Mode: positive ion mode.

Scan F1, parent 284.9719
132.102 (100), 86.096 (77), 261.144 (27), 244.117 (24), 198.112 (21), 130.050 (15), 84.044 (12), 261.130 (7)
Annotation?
Low-mass fragments fit 84.044 C4H6NO+.

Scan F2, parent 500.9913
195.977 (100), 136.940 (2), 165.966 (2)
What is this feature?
Reads as inorganic or metal-containing ion. (p = 0.65).

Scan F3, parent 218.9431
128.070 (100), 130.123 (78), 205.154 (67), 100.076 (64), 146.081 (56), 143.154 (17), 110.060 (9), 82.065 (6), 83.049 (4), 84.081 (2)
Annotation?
Unknown.

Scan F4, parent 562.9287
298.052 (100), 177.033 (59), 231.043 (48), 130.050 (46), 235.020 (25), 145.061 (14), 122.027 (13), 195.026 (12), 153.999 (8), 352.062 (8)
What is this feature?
Low-mass fragments fit 145.061 C5H9N2O3+, 130.050 C5H8NO3+.

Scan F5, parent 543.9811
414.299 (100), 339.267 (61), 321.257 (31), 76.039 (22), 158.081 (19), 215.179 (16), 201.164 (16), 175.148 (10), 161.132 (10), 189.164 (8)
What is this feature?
Low-mass fragments fit 161.132 C12H17+, 76.039 C2H6NO2+.

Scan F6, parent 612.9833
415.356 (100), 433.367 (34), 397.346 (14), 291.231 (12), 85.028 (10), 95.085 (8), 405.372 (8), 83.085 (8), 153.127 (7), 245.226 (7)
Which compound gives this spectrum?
Low-mass fragments fit 95.085 C7H11+, 85.028 C4H5O2+, 83.085 C6H11+.

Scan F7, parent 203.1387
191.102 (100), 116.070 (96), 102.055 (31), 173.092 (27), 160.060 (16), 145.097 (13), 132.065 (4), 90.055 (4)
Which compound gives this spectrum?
Best ion formula, uncertain: C9H19N2O3+. (p = 0.60).
Assigned peaks: 102.055: C4H8NO2+ | 116.070: C5H10NO2+ loss of C4H9NO | 145.097: C6H13N2O2+ loss of C3H6O | 173.092: C7H13N2O3+ loss of C2H6

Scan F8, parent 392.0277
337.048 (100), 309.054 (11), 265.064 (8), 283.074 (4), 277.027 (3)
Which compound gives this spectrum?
Tentative formulas, best first: C15H16FKN3O2S2+ (100% of fragment height).

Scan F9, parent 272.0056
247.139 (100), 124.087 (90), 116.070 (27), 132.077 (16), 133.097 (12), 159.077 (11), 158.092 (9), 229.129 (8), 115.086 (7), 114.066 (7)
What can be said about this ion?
Low-mass fragments fit 116.070 C5H10NO2+.

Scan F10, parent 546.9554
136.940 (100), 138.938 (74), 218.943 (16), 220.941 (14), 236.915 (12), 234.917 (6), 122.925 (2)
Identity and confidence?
Reads as inorganic or metal-containing ion. (p = 0.65).

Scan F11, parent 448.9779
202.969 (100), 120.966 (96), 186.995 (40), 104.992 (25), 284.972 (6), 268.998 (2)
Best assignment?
Reads as inorganic or metal-containing ion. (p = 0.80).

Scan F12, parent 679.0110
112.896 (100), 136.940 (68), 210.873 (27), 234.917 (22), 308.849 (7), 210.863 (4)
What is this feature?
Reads as inorganic or metal-containing ion. (p = 0.65).

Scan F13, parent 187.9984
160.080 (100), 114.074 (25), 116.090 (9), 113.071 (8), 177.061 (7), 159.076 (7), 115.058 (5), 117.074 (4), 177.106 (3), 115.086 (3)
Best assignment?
Not annotated.

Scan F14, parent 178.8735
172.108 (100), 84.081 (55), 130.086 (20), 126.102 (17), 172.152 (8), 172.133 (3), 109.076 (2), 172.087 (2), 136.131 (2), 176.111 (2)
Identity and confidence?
Unknown.

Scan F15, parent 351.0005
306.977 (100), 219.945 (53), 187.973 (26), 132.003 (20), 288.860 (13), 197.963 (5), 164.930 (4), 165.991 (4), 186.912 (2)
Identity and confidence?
Reads as inorganic or metal-containing ion. (p = 0.65).
